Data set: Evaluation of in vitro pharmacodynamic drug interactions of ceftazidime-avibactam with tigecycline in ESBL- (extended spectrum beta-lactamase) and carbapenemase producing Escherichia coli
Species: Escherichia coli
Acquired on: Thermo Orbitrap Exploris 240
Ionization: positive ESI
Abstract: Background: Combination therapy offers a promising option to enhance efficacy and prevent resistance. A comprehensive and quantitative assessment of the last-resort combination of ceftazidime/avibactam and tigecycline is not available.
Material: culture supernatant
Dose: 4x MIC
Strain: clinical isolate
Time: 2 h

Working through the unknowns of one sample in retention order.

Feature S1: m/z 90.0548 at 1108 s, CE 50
44.0494 100 "C2H6N+ (CH2O2 lost)", 72.0811 2, 90.0552 6 "C3H8NO2+ (precursor)"
Call: [M+H]+ of C3H7NO2; best candidate, uncertain: Alanine, CC(N)C(=O)O. Class: Carboxylic acids and derivatives. Estimated probability 0.51.
Candidates for C3H7NO2 [M+H]+, with the chance of each: Alanine, CC(N)C(=O)O 51%; Sarcosine, CNCC(=O)O 13%; not listed 36%

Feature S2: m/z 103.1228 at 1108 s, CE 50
42.9026 11, 56.0491 14 "C3H6N+ (C2H9N lost)", 61.9246 12, 73.9655 10, 74.0222 10, 77.0386 25, 86.0964 100 "C5H12N+ (NH3 lost)"
Call: Likely formula C5H14N2 ([M+H]+, ion C5H15N2+). A better scan would help confirm this. Estimated probability 0.78.
Candidates for C5H14N2 [M+H]+, with the chance of each: Dimethylaminopropylamine, CN(C)CCCN 29%; Cadaverine, NCCCCCN 6%; N-Isopropylethylenediamine, CC(C)NCCN 5%; not listed 60%

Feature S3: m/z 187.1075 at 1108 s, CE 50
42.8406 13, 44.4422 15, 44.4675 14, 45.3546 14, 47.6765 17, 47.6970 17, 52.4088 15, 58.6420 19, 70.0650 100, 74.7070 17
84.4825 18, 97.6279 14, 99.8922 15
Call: Likely formula C8H14N2O3 ([M+H]+, ion C8H15N2O3+). Much of the strong signal is not assigned to this ion.

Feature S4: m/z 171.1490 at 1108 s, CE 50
42.9425 41, 59.9465 45, 72.0443 100 "C3H6NO+ (C6H13N lost)", 72.0806 56 "C4H10N+ (C5H9NO lost)", 83.0857 41 "C6H11+ (C3H8N2O lost)", 116.8791 45, 135.8446 48, 171.1493 47 "C9H19N2O+ (precursor)"
Call: Likely formula C9H18N2O ([M+H]+, ion C9H19N2O+). Estimated probability 0.89.

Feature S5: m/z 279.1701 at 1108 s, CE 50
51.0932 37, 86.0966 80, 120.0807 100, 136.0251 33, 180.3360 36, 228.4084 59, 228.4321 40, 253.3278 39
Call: [M+H]+ of C15H22N2O3; a weak lead is H-Phe-Leu-OH, CC(C)CC(NC(=O)C(N)Cc1ccccc1)C(=O)O or something close to it. Much of the strong signal is not assigned to this ion.

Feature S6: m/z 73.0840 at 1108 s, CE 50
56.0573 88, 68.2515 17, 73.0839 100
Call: Ion formula C4H10N+; adduct and structure open. What was isolated is the M+1 isotope of that ion.

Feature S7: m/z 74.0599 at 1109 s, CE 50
46.0651 13 "C2H8N+ (CO lost)", 49.5138 5, 56.0494 92 "C3H6N+ (H2O lost)", 57.0333 37 "C3H5O+ (NH3 lost)", 74.0599 100 "C3H8NO+ (precursor)"
Call: Likely formula C3H7NO ([M+H]+, ion C3H8NO+). Estimated probability 0.89.
Candidates for C3H7NO [M+H]+, with the chance of each: Aminoacetone, CC(=O)CN 39%; Propanamide, CCC(N)=O 9%; 2-aminoprop-2-en-1-ol, C=C(N)CO 3%; not listed 49%

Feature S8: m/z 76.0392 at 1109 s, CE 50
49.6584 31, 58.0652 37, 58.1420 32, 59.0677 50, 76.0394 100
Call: Ion formula probably C2H6NO2+.

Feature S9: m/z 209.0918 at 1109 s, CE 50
59.4681 15, 70.0651 100 "C4H8N+", 84.0445 47 "C4H6NO+", 124.8165 14, 181.0977 35 "C9H13N2O2+ (CO lost)"
Call: Ion formula C10H13N2O3+; adduct and structure open. Class: Carboxylic acids and derivatives. Estimated probability 1.00.
Candidates, with the chance of each: 1,7-diazatricyclo[7.3.0.03,7]dodecane-2,6,8-trione, O=C1C2CCC(=O)N2C(=O)C2CCCN12 as [M+H]+ 21%; Cyclo(Pro-Glu), O=C(O)CCC1NC(=O)C2CCCN2C1=O as [M+H-H2O]+ 10%; PyroGlu-Pro, O=C1CCC(C(=O)N2CCCC2C(=O)O)N1 as [M+H-H2O]+ 6%; not listed 63%

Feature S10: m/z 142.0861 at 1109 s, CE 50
51.1078 13, 53.4664 12, 70.0652 100 "C4H8N+ (C3H4O2 lost)", 82.6419 12, 96.0808 42 "C6H10N+ (CH2O2 lost)", 142.0862 62 "C7H12NO2+ (precursor)"
Call: Ion formula C7H12NO2+; adduct and structure open. Estimated probability 1.00.
Candidates for C7H11NO2 [M+H]+, with the chance of each: CC1OC(=O)C2CCCN12 18%; not listed 82%

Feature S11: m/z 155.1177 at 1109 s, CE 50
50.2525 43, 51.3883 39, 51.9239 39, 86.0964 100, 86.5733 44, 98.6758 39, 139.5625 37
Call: Ion formula C8H15N2O+; adduct and structure open. A better scan would help confirm this. Much of the strong signal is not assigned to this ion.

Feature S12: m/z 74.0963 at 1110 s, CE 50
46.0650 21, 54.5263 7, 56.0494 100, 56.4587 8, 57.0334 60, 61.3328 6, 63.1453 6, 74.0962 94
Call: Likely formula C4H11N ([M+H]+, ion C4H12N+). The spectrum may be mixed.

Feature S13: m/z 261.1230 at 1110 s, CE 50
70.0653 100 "C4H8N+", 86.0967 65 "C5H12N+", 107.0493 81 "C7H7O+", 135.1736 69
Call: [M+H]+ of C14H16N2O3; a weak lead is cyclo(tyrosyl-prolyl), O=C1NC(Cc2ccc(O)cc2)C(=O)N2CCCC12 or something close to it. Estimated probability 0.53.
Candidates for C14H16N2O3 [M+H]+, with the chance of each: cyclo(tyrosyl-prolyl), O=C1NC(Cc2ccc(O)cc2)C(=O)N2CCCC12 48%; not listed 52%

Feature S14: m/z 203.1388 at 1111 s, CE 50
47.5587 21, 55.1423 25, 56.8944 21, 86.0966 100 "C5H12N+", 95.2283 26
Call: Likely formula C9H18N2O3 ([M+H]+, ion C9H19N2O3+). Class: Carboxylic acids and derivatives. A better scan would help confirm this. Estimated probability 0.78.
Candidates for C9H18N2O3 [M+H]+, with the chance of each: Ala-Leu, CC(C)CC(NC(=O)C(C)N)C(=O)O 33%; Ala-Ile, CCC(C)C(NC(=O)C(C)N)C(=O)O 4%; Leu-ala, CC(C)CC(N)C(=O)NC(C)C(=O)O 4%; not listed 59%

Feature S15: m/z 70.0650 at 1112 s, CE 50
43.0542 1 "C3H7+ (HCN lost)", 68.0494 1, 70.0651 100 "C4H8N+ (precursor)"
Call: Ion formula C4H8N+; adduct and structure open. Estimated probability 0.99.
